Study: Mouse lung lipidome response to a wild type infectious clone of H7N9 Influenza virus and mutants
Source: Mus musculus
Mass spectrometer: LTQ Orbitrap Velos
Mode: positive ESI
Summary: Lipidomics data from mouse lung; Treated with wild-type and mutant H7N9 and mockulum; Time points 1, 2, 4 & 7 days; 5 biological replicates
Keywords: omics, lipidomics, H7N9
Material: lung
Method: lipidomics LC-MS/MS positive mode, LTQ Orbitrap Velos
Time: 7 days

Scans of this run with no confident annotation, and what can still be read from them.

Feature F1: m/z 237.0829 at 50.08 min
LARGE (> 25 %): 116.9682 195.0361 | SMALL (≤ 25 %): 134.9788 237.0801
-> Probably not a sample metabolite as such: calcium adduct ion, CaC8H21O3S+. Estimated probability 0.93.

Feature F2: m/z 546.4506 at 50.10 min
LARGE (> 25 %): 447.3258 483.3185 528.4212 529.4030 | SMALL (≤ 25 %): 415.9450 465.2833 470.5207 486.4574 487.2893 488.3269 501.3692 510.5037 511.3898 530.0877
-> The ion is C34H60NO4+. This scan alone may not settle the call. Much of the strong signal is not assigned to this ion.

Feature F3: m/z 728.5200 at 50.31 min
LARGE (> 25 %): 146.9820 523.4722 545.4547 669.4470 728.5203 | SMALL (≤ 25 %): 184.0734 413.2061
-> C38H76NNaO8P+; most likely C38H76NO8P as [M+Na]+. No structure assigned. Likely class: Glycerophospholipids. Estimated probability 0.90.
Peak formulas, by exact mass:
- 146.9820 = C2H5NaO4P+
- 669.4470 = C35H67NaO8P+ loss of C3H9N
- 728.5203 = precursor

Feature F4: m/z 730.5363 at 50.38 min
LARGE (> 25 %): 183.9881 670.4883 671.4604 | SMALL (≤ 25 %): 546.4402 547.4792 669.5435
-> Best ion formula, uncertain: C40H77NO8P+.

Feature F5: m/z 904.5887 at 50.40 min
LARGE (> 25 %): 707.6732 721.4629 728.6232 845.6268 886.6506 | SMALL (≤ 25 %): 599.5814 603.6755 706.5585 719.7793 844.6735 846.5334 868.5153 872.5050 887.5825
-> Best ion formula, uncertain: C47H87NO13P+.

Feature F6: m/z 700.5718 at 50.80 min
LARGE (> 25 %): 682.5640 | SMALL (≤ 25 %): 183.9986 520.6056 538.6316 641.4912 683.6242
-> Best ion formula, uncertain: C40H78NO8+. Estimated probability 0.86.
Peak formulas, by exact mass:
- 682.5640 = C40H76NO7+ loss of H2O

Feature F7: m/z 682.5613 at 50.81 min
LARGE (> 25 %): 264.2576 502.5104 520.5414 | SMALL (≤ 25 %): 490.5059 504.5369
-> Likely inorganic or metal-containing ion. Estimated probability 0.80.

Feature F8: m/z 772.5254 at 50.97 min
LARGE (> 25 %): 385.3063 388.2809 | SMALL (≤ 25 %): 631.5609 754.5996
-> The ion is C45H75NO7P+. This scan alone may not settle the call.

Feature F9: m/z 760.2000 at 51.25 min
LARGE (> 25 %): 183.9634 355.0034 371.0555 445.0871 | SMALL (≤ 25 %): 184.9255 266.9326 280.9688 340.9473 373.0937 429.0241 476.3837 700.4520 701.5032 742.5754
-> Likely siloxane background ion. This scan alone may not settle the call. Estimated probability 0.93.

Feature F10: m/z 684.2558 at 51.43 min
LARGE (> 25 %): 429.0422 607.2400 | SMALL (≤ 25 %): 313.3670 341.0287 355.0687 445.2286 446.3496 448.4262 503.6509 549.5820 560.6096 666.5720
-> Likely siloxane background ion. This scan alone may not settle the call. Estimated probability 0.93.

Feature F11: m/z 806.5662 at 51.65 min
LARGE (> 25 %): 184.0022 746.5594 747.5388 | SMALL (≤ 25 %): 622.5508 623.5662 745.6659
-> C46H81NO8P+; most likely C46H80NO8P as [M+H]+. No structure assigned. This scan alone may not settle the call. Estimated probability 0.74.

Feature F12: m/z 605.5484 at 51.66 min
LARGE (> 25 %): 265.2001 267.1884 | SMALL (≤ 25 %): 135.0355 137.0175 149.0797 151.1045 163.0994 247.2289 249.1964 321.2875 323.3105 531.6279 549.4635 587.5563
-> The ion is C39H73O4+. This scan alone may not settle the call.

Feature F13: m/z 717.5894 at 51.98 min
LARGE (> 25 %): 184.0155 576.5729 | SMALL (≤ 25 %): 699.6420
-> Best ion formula, uncertain: C40H82N2O6P+. This scan alone may not settle the call. Estimated probability 0.81.
Peak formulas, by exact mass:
- 184.0155 = C7H7NO3P+
- 576.5729 = C38H74NO2+

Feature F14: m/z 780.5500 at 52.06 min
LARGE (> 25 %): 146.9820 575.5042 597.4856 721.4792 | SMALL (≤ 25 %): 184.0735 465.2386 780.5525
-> C42H80NNaO8P+; most likely C42H80NO8P as [M+Na]+. No structure assigned. Likely class: Glycerophospholipids. Estimated probability 0.83.
Peak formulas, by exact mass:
- 146.9820 = C2H5NaO4P+
- 721.4792 = C39H71NaO8P+ loss of C3H9N
- 780.5525 = precursor

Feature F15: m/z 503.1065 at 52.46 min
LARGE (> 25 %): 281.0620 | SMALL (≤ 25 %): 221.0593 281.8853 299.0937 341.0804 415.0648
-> Likely siloxane background ion. This scan alone may not settle the call. Estimated probability 0.93.

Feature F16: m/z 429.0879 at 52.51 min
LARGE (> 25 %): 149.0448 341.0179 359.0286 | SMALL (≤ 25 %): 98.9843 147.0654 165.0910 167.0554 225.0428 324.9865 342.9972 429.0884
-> Likely siloxane background ion. Estimated probability 0.95.

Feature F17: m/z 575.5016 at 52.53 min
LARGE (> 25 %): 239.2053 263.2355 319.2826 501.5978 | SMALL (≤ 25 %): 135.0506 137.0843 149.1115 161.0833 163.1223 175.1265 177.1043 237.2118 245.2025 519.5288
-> The ion is C37H67O4+. This scan alone may not settle the call.

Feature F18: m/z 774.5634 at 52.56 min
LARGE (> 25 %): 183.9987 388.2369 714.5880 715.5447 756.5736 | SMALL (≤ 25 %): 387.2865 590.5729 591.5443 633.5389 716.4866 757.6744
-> Best ion formula, uncertain: C42H81NO9P+. This scan alone may not settle the call.

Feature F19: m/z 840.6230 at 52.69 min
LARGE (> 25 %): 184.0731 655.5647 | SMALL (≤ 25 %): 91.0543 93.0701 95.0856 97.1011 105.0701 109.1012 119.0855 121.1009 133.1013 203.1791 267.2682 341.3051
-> By mass alone: 119.0855 C9H11+, 109.1012 C8H13+, 95.0856 C7H11+. No confident formula. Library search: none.

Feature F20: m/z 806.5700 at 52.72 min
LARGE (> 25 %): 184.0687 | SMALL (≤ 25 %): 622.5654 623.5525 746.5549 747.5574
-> Best ion formula, uncertain: C46H81NO8P+. Much of the strong signal is not assigned to this ion.

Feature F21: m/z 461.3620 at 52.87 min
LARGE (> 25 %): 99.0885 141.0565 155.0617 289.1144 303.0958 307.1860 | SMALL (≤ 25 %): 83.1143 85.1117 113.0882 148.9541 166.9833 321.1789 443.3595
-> The ion is C29H49O4+. This scan alone may not settle the call. Much of the strong signal is not assigned to this ion.

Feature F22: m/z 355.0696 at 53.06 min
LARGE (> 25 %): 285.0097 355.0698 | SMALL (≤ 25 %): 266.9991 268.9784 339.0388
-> Likely siloxane background ion. Estimated probability 0.95.

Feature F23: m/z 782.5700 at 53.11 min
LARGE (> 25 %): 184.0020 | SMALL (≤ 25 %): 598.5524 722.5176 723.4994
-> Best ion formula, uncertain: C44H81NO8P+.

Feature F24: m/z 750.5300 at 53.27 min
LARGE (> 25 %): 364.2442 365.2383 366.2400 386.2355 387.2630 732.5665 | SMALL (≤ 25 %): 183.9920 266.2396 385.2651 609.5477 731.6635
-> Tentative formulas, best first: C39H77NO10P+, score 0.14. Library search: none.

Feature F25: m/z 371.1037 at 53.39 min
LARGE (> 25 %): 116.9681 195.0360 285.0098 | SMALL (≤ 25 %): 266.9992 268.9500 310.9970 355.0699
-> Likely siloxane background ion. Estimated probability 0.95.

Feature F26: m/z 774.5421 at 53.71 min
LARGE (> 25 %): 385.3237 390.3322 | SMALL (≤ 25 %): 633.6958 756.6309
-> The ion is C45H77NO7P+. This scan alone may not settle the call.

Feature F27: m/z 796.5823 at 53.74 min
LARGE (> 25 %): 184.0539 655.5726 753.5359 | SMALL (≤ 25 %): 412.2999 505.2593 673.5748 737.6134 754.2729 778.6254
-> Best ion formula, uncertain: C45H83NO8P+. This scan alone may not settle the call.

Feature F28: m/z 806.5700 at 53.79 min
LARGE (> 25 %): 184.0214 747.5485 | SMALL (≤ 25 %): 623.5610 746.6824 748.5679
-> Best ion formula, uncertain: C46H81NO8P+. This scan alone may not settle the call. Much of the strong signal is not assigned to this ion.

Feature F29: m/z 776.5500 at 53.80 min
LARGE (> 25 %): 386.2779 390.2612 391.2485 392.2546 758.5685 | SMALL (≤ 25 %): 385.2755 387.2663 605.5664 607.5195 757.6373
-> Best ion formula, uncertain: C45H77NO7P+. What was isolated is the M+2 isotope of that ion.
